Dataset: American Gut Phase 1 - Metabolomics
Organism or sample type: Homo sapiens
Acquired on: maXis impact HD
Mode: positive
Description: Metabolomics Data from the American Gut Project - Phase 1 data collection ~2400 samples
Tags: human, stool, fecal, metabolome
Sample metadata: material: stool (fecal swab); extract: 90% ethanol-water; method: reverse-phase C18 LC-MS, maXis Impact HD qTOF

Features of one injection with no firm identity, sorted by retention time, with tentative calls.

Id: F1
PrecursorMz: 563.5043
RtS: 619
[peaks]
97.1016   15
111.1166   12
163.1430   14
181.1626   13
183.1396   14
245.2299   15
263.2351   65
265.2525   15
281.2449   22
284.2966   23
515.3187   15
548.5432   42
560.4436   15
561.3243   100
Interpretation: Ion formula C36H67O4+; adduct and structure open. This scan alone may not settle the call. Some main peaks are unassigned, so the spectrum may be mixed.

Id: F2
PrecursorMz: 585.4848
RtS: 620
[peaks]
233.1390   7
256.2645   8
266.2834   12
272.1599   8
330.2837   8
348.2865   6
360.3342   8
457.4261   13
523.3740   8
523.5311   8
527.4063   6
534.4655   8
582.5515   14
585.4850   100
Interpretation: Best ion formula, uncertain: C38H65O4+. This scan alone may not settle the call.

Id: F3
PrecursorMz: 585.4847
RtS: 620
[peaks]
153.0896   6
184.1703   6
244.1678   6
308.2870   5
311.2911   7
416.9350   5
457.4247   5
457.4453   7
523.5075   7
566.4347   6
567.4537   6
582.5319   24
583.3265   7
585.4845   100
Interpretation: Best ion formula, uncertain: C38H65O4+. This scan alone may not settle the call.

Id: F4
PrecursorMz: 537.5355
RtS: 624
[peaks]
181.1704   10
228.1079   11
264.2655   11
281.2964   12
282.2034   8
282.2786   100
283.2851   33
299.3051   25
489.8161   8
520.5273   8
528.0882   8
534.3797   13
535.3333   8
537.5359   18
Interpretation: Likely formula C34H68N2O2 ([M+H]+, ion C34H69N2O2+). Confidence 0.81.
Peak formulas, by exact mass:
  181.1704 C11H21N2+
  282.2786 C18H36NO+
  299.3051 C18H39N2O+
  537.5359 precursor
Structure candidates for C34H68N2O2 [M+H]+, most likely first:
  0.21 N-[2-(hexadecanoylamino)ethyl]hexadecanamide, CCCCCCCCCCCCCCCC(=O)NCCNC(=O)CCCCCCCCCCCCCCC
  0.05 2-hexyl-N-[2-(2-hexyldecanoylamino)ethyl]decanamide, CCCCCCCCC(CCCCCC)C(=O)NCCNC(=O)C(CCCCCC)CCCCCCCC
  0.74 none of these

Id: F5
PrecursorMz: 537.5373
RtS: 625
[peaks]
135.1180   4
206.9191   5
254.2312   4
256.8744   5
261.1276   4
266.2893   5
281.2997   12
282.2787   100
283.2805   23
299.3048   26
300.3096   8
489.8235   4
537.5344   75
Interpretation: Tentatively N-[2-(hexadecanoylamino)ethyl]hexadecanamide, CCCCCCCCCCCCCCCC(=O)NCCNC(=O)CCCCCCCCCCCCCCC or a related isomer (C34H68N2O2, [M+H]+). This scan alone may not settle the call. Confidence 0.63.
Peak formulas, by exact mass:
  282.2787 C18H36NO+
  299.3048 C18H39N2O+
  537.5344 precursor
Structure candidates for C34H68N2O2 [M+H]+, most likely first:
  0.63 N-[2-(hexadecanoylamino)ethyl]hexadecanamide, CCCCCCCCCCCCCCCC(=O)NCCNC(=O)CCCCCCCCCCCCCCC
  0.37 none of these

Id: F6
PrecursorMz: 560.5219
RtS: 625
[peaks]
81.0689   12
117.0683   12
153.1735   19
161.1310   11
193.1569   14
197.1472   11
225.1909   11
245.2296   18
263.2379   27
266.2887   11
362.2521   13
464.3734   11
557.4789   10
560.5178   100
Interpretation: No confident match or formula.

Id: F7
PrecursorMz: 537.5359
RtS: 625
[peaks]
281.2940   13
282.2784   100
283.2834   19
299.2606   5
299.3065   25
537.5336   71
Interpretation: Tentatively N-[2-(hexadecanoylamino)ethyl]hexadecanamide, CCCCCCCCCCCCCCCC(=O)NCCNC(=O)CCCCCCCCCCCCCCC or a related isomer (C34H68N2O2, [M+H]+). This scan alone may not settle the call. Confidence 0.63.
Peak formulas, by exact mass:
  281.2940 C18H37N2+
  282.2784 C18H36NO+
  299.3065 C18H39N2O+
  537.5336 precursor
Structure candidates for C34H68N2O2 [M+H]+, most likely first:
  0.63 N-[2-(hexadecanoylamino)ethyl]hexadecanamide, CCCCCCCCCCCCCCCC(=O)NCCNC(=O)CCCCCCCCCCCCCCC
  0.37 none of these

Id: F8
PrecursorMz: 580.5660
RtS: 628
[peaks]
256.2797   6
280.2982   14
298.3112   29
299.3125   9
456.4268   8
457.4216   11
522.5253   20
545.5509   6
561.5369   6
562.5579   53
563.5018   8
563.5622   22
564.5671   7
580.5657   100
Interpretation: Ion formula C37H74NO3+; adduct and structure open.

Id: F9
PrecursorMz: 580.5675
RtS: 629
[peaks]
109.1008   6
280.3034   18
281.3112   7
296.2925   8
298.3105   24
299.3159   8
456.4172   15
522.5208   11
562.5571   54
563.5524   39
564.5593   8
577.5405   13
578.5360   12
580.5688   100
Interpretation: Probably Cer 37:1;O2, C37H73NO3, as [M+H]+.

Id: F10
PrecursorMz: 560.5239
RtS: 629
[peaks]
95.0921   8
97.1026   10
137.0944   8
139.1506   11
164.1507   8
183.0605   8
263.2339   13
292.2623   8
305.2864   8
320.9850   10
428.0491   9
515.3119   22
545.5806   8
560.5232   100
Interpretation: Not annotated.
